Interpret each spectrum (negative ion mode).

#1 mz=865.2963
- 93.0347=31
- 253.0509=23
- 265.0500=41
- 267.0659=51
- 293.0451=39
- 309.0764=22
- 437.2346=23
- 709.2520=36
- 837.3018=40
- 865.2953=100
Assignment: Neutral losses: CO to 837.3018. Fragments with one fitting formula: 93.0347 C6H5O-. Often a marker: 93.0347 (phenolate); isomers are possible. CE 27.5.

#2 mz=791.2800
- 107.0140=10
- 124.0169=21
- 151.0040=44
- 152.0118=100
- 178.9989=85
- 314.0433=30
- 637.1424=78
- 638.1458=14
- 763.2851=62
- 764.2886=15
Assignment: Neutral losses: CO to 763.2851. CE 27.5.

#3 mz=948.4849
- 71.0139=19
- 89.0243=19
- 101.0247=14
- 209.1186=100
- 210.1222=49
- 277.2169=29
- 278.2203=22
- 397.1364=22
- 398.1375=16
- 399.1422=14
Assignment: Fragments with one fitting formula: 101.0247 C4H5O3-, 89.0243 C3H5O3-, 71.0139 C3H3O2-. Often a marker: 89.0243 (lactate); isomers are possible. CE 27.5.

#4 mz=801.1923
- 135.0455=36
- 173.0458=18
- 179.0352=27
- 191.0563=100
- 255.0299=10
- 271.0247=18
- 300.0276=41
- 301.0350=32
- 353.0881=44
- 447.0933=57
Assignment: Unknown. CE 27.5.

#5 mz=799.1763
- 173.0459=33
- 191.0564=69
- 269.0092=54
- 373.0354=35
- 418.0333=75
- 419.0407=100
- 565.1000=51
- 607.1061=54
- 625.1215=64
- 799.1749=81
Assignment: Fragments with one fitting formula: 173.0459 C7H9O5-. CE 27.5.

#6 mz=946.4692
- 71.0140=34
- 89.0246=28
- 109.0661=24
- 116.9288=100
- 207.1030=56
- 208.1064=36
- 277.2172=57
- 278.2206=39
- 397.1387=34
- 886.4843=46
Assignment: Fragments with one fitting formula: 109.0661 C7H9O-, 89.0246 C3H5O3-, 71.0140 C3H3O2-. Often a marker: 89.0246 (lactate); isomers are possible. CE 27.5.

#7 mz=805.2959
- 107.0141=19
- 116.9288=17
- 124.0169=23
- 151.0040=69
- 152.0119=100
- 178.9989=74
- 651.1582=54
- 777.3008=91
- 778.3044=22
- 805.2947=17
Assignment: Neutral losses: CO to 777.3008. CE 27.5.

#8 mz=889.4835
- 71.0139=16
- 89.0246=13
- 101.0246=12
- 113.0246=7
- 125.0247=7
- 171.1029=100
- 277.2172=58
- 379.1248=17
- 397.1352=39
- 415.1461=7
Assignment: Best ion formula, uncertain: C44H73O18-. CE 27.5.
Fragment ions: 415.1461 = C15H27O13-; 397.1352 = C15H25O12-; 379.1248 = C15H23O11-; 277.2172 = C18H29O2-; 171.1029 = C9H15O3-; 125.0247 = C6H5O3-; 113.0246 = C5H5O3-; 101.0246 = C4H5O3-; 89.0246 = C3H5O3-; 71.0139 = C3H3O2-

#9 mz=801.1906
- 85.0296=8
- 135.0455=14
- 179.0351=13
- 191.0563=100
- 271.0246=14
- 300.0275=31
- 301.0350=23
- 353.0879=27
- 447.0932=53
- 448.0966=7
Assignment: Fragments with one fitting formula: 85.0296 C4H5O2-. CE 27.5.

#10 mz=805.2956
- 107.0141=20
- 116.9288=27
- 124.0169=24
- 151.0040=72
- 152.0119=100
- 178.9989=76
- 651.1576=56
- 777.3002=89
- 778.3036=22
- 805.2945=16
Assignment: Not annotated. CE 27.5.

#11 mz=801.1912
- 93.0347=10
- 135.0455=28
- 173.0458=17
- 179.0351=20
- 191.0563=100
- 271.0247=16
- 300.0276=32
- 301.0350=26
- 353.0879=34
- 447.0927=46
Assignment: Fragments with one fitting formula: 93.0347 C6H5O-. CE 27.5.

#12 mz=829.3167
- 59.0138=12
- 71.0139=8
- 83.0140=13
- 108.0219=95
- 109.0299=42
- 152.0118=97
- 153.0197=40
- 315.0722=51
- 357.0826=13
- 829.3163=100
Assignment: Fragments with one fitting formula: 109.0299 C6H5O2-, 83.0140 C4H3O2-, 71.0139 C3H3O2-, 59.0138 C2H3O2-. CE 27.5.

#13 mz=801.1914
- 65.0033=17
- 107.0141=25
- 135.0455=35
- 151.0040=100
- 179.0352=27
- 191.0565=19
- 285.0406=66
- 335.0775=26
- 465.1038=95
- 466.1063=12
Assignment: Unknown. CE 27.5.

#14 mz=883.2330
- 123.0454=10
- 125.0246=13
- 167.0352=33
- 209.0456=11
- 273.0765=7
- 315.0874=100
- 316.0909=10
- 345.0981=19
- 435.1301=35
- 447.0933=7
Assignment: Fragments with one fitting formula: 125.0246 C6H5O3-, 123.0454 C7H7O2-. CE 27.5.

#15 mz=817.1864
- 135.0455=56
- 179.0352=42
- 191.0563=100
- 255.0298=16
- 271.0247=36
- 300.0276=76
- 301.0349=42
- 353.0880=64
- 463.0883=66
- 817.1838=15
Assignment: Best ion formula, uncertain: C37H37O21-. CE 27.5.
Fragment ions: 817.1838 = C37H37O21- (precursor); 463.0883 = C21H19O12-; 353.0880 = C16H17O9-; 301.0349 = C15H9O7-; 300.0276 = C15H8O7-•; 191.0563 = C7H11O6-; 179.0352 = C9H7O4-; 135.0455 = C8H7O2-

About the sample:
Source given for the study: Houttuynia cordata
MS platform: Q Exactive
Title: Reference metabolome of Houttuynia cordata, several tissues, redundant spectra removed
